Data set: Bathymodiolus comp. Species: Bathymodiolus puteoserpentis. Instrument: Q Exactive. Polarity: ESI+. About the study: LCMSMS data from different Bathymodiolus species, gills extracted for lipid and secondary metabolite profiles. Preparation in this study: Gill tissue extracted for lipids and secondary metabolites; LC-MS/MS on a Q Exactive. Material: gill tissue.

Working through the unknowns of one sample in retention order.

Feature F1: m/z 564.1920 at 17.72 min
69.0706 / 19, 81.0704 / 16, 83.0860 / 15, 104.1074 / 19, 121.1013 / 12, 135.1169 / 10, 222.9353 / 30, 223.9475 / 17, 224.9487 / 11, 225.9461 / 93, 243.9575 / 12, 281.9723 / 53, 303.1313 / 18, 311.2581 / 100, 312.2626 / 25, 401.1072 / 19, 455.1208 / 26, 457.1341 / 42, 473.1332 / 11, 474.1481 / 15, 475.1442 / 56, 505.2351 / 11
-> Small ions: 135.1169 C10H15+, 121.1013 C9H13+, 104.1074 C5H14NO+, 83.0860 C6H11+, 81.0704 C6H9+, 69.0706 C5H9+. Possible markers: 104.1074 (choline).

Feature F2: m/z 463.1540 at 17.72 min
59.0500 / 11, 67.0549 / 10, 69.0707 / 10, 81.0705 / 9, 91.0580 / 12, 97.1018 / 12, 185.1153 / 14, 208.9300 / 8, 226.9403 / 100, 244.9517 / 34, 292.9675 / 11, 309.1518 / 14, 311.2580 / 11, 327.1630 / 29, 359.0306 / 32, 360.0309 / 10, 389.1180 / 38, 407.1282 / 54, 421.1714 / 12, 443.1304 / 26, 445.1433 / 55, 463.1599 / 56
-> Small ions: 97.1018 C7H13+, 81.0705 C6H9+, 69.0707 C5H9+, 67.0549 C5H7+, 59.0500 C3H7O+.

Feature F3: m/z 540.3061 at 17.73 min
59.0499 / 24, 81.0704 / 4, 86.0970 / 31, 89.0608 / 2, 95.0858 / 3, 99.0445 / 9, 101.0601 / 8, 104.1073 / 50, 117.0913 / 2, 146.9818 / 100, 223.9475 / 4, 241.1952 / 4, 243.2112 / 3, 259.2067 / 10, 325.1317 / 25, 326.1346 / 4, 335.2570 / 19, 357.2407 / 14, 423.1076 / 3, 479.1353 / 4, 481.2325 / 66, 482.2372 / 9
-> A weak lead: LPC 18:3, C26H48NO7P, [M+Na]+.
Peaks:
- 59.0499 C3H7O+
- 86.0970 C5H12N+
- 99.0445 C5H7O2+
- 101.0601 C5H9O2+
- 104.1073 C5H14NO+
- 146.9818 C2H5NaO4P+
- 259.2067 C18H27O+
- 335.2570 C19H36NaO3+
- 481.2325 C23H39NaO7P+

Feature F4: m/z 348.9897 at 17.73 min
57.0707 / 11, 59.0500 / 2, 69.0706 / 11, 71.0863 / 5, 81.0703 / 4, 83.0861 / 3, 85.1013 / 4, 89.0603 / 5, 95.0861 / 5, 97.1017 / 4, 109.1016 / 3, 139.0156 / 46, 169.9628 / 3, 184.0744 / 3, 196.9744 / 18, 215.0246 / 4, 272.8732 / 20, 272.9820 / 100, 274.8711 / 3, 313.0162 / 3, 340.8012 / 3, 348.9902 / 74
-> [M+Na]+ of C9H18Cl3O4P; probably Tris(1-chloro-2-propyl)phosphate, CC(CCl)OP(=O)(OC(C)CCl)OC(C)CCl or a near isomer. Class: Organic phosphoric acids and derivatives.
Peaks:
- 57.0707 C4H9+
- 69.0706 C5H9+
- 71.0863 C5H11+
- 81.0703 C6H9+
- 95.0861 C7H11+
- 272.9820 C6H13Cl2NaO4P+
- 348.9902 C9H18Cl3NaO4P+ precursor
Ranked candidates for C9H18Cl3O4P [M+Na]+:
- Tris(1-chloro-2-propyl)phosphate, CC(CCl)OP(=O)(OC(C)CCl)OC(C)CCl: 0.47
- Tris(3-chloropropyl) phosphate, O=P(OCCCCl)(OCCCCl)OCCCCl: 0.09
- Tris(2-chloropropyl) phosphate, CC(Cl)COP(=O)(OCC(C)Cl)OCC(C)Cl: 0.06
- bis(1-chloropropan-2-yl) 2-chloropropyl phosphate, CC(Cl)COP(=O)(OC(C)CCl)OC(C)CCl: 0.05
- other: 0.33

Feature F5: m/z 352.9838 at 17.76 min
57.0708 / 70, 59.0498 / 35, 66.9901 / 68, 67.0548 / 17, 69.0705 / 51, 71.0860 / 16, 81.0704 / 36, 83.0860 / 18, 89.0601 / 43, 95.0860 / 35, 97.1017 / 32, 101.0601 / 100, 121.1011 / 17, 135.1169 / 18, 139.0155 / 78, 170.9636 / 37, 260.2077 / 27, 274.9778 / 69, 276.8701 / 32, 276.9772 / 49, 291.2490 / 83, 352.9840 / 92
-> Small ions: 135.1169 C10H15+, 121.1011 C9H13+, 101.0601 C5H9O2+, 97.1017 C7H13+, 95.0860 C7H11+, 89.0601 C4H9O2+, 83.0860 C6H11+, 81.0704 C6H9+, 71.0860 C5H11+, 69.0705 C5H9+, 67.0548 C5H7+, 59.0498 C3H7O+. Possible markers: 89.0601 (polyethylene glycol unit).

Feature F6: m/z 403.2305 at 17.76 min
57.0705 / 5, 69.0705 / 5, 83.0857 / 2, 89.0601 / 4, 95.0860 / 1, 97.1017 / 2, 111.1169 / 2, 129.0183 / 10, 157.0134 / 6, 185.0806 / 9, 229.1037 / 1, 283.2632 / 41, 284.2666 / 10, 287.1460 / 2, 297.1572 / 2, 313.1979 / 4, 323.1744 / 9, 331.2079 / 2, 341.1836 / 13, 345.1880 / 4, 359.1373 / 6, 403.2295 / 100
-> Small ions: 97.1017 C7H13+, 89.0601 C4H9O2+, 69.0705 C5H9+, 57.0705 C4H9+.

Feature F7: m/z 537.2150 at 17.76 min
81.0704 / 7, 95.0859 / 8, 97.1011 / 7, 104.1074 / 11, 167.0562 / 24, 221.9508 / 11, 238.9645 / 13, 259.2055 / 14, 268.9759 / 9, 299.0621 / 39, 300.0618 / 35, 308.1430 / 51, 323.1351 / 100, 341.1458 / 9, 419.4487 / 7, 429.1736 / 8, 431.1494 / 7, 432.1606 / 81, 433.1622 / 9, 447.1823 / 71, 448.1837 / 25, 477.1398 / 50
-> Small ions: 104.1074 C5H14NO+, 97.1011 C7H13+, 95.0859 C7H11+, 81.0704 C6H9+.

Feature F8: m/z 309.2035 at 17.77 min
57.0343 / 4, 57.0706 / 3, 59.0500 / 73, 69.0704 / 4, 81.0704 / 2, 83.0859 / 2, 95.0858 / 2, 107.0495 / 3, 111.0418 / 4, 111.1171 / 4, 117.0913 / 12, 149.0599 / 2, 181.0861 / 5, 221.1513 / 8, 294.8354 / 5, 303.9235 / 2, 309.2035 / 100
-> [M+Na]+ of C16H30O4; best candidate, uncertain: 2,2,4-Trimethyl-1,3-pentadienol diisobutyrate, CC(C)C(=O)OCC(C)(C)C(OC(=O)C(C)C)C(C)C.
Peaks:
- 57.0343 C3H5O+
- 57.0706 C4H9+
- 59.0500 C3H7O+
- 69.0704 C5H9+
- 107.0495 C7H7O+
- 111.0418 C4H8NaO2+
- 111.1171 C8H15+
- 117.0913 C6H13O2+
- 221.1513 C12H22NaO2+
- 309.2035 C16H30NaO4+ precursor
Ranked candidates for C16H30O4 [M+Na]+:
- 2,2,4-Trimethyl-1,3-pentadienol diisobutyrate, CC(C)C(=O)OCC(C)(C)C(OC(=O)C(C)C)C(C)C: 0.52
- other: 0.48

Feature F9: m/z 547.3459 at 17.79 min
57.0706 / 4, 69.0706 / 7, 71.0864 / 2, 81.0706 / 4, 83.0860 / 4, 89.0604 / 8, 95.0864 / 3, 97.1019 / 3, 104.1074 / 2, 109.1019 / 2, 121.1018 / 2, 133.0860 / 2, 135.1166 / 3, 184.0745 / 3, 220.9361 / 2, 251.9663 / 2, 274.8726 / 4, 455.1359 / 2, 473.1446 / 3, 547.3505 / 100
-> Small ions: 133.0860 C6H13O3+, 121.1018 C9H13+, 109.1019 C8H13+, 104.1074 C5H14NO+, 97.1019 C7H13+, 95.0864 C7H11+, 89.0604 C4H9O2+, 83.0860 C6H11+, 81.0706 C6H9+, 69.0706 C5H9+, 57.0706 C4H9+. Possible markers: 133.0860 (polyethylene glycol unit), 104.1074 (choline), 89.0604 (polyethylene glycol unit).

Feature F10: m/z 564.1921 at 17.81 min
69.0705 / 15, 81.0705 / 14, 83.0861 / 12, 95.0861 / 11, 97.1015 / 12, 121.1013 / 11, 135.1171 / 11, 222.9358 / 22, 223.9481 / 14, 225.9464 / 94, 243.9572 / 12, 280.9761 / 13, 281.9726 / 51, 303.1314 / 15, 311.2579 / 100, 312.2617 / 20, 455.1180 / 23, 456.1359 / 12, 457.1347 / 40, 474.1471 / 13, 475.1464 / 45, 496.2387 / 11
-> Small ions: 135.1171 C10H15+, 121.1013 C9H13+, 97.1015 C7H13+, 95.0861 C7H11+, 83.0861 C6H11+, 81.0705 C6H9+, 69.0705 C5H9+.

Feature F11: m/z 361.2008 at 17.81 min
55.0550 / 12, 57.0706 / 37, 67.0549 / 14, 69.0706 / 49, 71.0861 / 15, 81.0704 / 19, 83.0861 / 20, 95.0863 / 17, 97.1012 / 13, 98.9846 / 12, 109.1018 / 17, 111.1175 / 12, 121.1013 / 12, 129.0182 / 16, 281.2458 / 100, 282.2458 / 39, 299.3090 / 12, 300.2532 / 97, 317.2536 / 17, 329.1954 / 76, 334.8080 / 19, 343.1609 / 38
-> Best ion formula, uncertain: C16H34NaO5S+.
Peaks:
- 55.0550 C4H7+
- 57.0706 C4H9+
- 67.0549 C5H7+
- 69.0706 C5H9+
- 71.0861 C5H11+
- 81.0704 C6H9+
- 83.0861 C6H11+
- 95.0863 C7H11+
- 97.1012 C7H13+
- 109.1018 C8H13+
- 111.1175 C8H15+
- 121.1013 C9H13+
- 281.2458 C16H34NaO2+
Ranked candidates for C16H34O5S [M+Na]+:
- hexadecoxy hydrogen sulfate, CCCCCCCCCCCCCCCCOOS(=O)(=O)O: 0.11
- other: 0.89

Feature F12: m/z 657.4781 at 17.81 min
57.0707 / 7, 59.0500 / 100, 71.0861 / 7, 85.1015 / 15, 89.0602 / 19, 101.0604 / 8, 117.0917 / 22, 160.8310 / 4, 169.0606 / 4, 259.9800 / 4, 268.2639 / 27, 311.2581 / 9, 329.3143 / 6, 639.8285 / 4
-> [M+H]+ of C33H68O12; best candidate, uncertain: PPG (11), CC(O)COC(C)COC(C)COC(C)COC(C)COC(C)COC(C)COC(C)COC(C)COC(C)COC(C)CO. Class: Organooxygen compounds.
Peaks:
- 57.0707 C4H9+
- 59.0500 C3H7O+
- 71.0861 C5H11+
- 85.1015 C6H13+
- 89.0602 C4H9O2+
- 101.0604 C5H9O2+
- 117.0917 C6H13O2+
- 311.2581 C19H35O3+
Ranked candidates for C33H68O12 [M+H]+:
- PPG (11), CC(O)COC(C)COC(C)COC(C)COC(C)COC(C)COC(C)COC(C)COC(C)COC(C)COC(C)CO: 0.67
- other: 0.33

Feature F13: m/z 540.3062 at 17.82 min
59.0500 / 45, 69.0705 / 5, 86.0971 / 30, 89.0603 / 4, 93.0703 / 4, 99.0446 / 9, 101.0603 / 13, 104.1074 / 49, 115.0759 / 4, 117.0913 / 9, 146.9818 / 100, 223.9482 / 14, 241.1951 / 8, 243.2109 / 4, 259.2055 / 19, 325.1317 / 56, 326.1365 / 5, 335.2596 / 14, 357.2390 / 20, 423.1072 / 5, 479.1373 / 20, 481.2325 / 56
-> A weak lead: LPC 18:3, C26H48NO7P, [M+Na]+.
Peaks:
- 59.0500 C3H7O+
- 69.0705 C5H9+
- 86.0971 C5H12N+
- 99.0446 C5H7O2+
- 101.0603 C5H9O2+
- 104.1074 C5H14NO+
- 117.0913 C6H13O2+
- 146.9818 C2H5NaO4P+
- 241.1951 C18H25+
- 335.2596 C21H35O3+
- 481.2325 C23H39NaO7P+

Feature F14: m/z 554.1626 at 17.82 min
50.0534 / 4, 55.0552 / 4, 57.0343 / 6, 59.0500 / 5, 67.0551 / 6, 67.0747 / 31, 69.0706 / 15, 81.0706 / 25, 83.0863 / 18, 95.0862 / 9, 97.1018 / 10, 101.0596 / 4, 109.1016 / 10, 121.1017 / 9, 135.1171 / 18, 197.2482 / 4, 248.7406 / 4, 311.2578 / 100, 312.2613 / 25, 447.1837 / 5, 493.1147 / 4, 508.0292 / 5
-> Small ions: 135.1171 C10H15+, 121.1017 C9H13+, 109.1016 C8H13+, 97.1018 C7H13+, 95.0862 C7H11+, 83.0863 C6H11+, 81.0706 C6H9+, 69.0706 C5H9+, 67.0551 C5H7+.

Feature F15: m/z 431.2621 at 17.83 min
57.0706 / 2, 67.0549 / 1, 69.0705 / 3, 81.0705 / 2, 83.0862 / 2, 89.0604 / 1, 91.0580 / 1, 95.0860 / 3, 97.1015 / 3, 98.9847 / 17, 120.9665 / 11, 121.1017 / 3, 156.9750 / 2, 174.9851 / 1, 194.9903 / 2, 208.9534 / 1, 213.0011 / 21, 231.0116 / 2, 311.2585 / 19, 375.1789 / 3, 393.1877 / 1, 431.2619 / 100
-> Best ion formula, uncertain: C20H40NaO8+. This ion alone may not settle the call.
Peaks:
- 57.0706 C4H9+
- 67.0549 C5H7+
- 69.0705 C5H9+
- 81.0705 C6H9+
- 83.0862 C6H11+
- 89.0604 C4H9O2+
- 95.0860 C7H11+
- 97.1015 C7H13+
- 121.1017 C9H13+
- 174.9851 C3H4NaO7+
- 311.2585 C19H35O3+
- 431.2619 C20H40NaO8+ precursor

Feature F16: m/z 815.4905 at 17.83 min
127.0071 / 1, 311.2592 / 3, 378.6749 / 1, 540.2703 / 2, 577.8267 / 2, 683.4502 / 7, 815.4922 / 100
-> Best ion formula, uncertain: C44H72NaO12+.
Peaks:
- 311.2592 C19H35O3+
- 540.2703 C29H41NaO8+•
- 683.4502 C39H64NaO8+
- 815.4922 C44H72NaO12+ precursor
Ranked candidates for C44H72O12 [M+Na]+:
- Tetranactin, CCC1CC2CCC(O2)C(C)C(=O)OC(CC)CC2CCC(O2)C(C)C(=O)OC(CC)CC2CCC(O2)C(C)C(=O)OC(CC)CC2CCC(O2)C(C)C(=O)O1: 0.18
- CCC1CC2CCC(O2)C(C)C(=O)OC(C)CC2CCC(O2)C(C)C(=O)OC(C(C)C)CC2CCC(O2)C(C)C(=O)OC(CC)CC2CCC(O2)C(C)C(=O)O1: 0.04
- other: 0.78

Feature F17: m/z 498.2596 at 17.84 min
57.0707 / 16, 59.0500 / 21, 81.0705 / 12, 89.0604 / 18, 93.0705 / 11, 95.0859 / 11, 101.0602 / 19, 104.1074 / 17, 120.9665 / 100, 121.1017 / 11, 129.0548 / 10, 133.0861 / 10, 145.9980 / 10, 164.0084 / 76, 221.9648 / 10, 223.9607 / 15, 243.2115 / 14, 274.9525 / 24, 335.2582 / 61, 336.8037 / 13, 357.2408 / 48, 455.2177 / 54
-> The ion is C23H42NNaO7P+. Class: Glycerophospholipids.
Peaks:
- 57.0707 C4H9+
- 59.0500 C3H7O+
- 81.0705 C6H9+
- 89.0604 C4H9O2+
- 93.0705 C7H9+
- 95.0859 C7H11+
- 101.0602 C5H9O2+
- 104.1074 C5H14NO+
- 121.1017 C9H13+
- 129.0548 C6H9O3+
- 133.0861 C6H13O3+
- 145.9980 C2H6NNaO3P+
- 164.0084 C2H8NNaO4P+
- 243.2115 C18H27+
- 335.2582 C21H35O3+
- 357.2408 C21H34NaO3+
- 455.2177 C21H37NaO7P+

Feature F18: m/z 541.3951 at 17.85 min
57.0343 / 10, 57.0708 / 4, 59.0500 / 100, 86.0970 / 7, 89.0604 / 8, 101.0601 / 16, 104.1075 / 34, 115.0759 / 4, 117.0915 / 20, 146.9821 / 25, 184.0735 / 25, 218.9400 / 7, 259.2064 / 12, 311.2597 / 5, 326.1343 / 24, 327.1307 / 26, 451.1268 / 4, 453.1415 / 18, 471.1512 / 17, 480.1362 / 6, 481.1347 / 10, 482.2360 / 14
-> [M+H]+ of C27H56O10; best candidate, uncertain: PPG (9), CC(O)COC(C)COC(C)COC(C)COC(C)COC(C)COC(C)COC(C)COC(C)CO. Class: Organooxygen compounds.
Peaks:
- 57.0343 C3H5O+
- 57.0708 C4H9+
- 59.0500 C3H7O+
- 89.0604 C4H9O2+
- 101.0601 C5H9O2+
- 115.0759 C6H11O2+
- 117.0915 C6H13O2+
- 184.0735 C9H12O4+•
- 259.2064 C18H27O+
Ranked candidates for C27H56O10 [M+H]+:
- PPG (9), CC(O)COC(C)COC(C)COC(C)COC(C)COC(C)COC(C)COC(C)COC(C)CO: 0.68
- other: 0.32

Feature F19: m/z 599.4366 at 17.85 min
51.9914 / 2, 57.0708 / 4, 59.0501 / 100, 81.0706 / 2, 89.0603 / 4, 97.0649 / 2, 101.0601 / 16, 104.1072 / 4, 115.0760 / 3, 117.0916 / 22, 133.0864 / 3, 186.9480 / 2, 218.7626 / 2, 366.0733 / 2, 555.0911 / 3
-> Tentatively CC(O)COC(C)COC(C)COC(C)COC(C)COCC(C)OCC(C)OCC(C)OCC(C)OCC(C)O or a related isomer (C30H62O11, [M+H]+). Class: Organooxygen compounds.
Peaks:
- 57.0708 C4H9+
- 59.0501 C3H7O+
- 89.0603 C4H9O2+
- 101.0601 C5H9O2+
- 117.0916 C6H13O2+
Ranked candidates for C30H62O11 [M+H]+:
- PPG (10), CC(O)COC(C)COC(C)COC(C)COC(C)COC(C)COC(C)COC(C)COC(C)COC(C)CO: 0.30
- CC(O)COC(C)COC(C)COC(C)COC(C)COCC(C)OCC(C)OCC(C)OCC(C)OCC(C)O: 0.13
- other: 0.57

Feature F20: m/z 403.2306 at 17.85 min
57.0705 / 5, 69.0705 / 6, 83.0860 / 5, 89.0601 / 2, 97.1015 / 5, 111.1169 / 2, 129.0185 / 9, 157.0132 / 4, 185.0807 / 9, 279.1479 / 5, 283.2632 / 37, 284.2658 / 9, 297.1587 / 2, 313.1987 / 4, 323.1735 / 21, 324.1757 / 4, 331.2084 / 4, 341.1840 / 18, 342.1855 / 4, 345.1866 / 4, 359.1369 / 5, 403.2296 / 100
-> Small ions: 111.1169 C8H15+, 97.1015 C7H13+, 89.0601 C4H9O2+, 83.0860 C6H11+, 69.0705 C5H9+, 57.0705 C4H9+.

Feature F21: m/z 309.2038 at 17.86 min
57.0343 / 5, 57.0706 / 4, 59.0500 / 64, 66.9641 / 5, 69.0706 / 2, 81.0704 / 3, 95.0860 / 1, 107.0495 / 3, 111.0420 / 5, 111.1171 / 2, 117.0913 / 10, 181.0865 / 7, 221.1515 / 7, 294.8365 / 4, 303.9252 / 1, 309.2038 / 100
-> [M+Na]+ of C16H30O4; best candidate, uncertain: 2,2,4-Trimethyl-1,3-pentadienol diisobutyrate, CC(C)C(=O)OCC(C)(C)C(OC(=O)C(C)C)C(C)C.
Peaks:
- 57.0343 C3H5O+
- 57.0706 C4H9+
- 59.0500 C3H7O+
- 81.0704 C6H9+
- 107.0495 C7H7O+
- 111.0420 C4H8NaO2+
- 117.0913 C6H13O2+
- 221.1515 C12H22NaO2+
- 309.2038 C16H30NaO4+ precursor
Ranked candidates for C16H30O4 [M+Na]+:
- 2,2,4-Trimethyl-1,3-pentadienol diisobutyrate, CC(C)C(=O)OCC(C)(C)C(OC(=O)C(C)C)C(C)C: 0.51
- other: 0.49

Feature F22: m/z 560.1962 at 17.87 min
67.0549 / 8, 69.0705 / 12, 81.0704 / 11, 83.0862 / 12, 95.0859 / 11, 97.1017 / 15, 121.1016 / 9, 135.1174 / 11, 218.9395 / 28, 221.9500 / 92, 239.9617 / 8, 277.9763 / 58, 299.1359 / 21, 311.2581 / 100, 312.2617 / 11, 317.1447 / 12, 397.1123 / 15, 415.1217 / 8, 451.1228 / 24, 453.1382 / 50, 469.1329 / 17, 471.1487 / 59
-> Losses from the precursor: C3H9NO2 to 469.1329. Small ions: 135.1174 C10H15+, 121.1016 C9H13+, 97.1017 C7H13+, 95.0859 C7H11+, 83.0862 C6H11+, 81.0704 C6H9+, 69.0705 C5H9+, 67.0549 C5H7+.
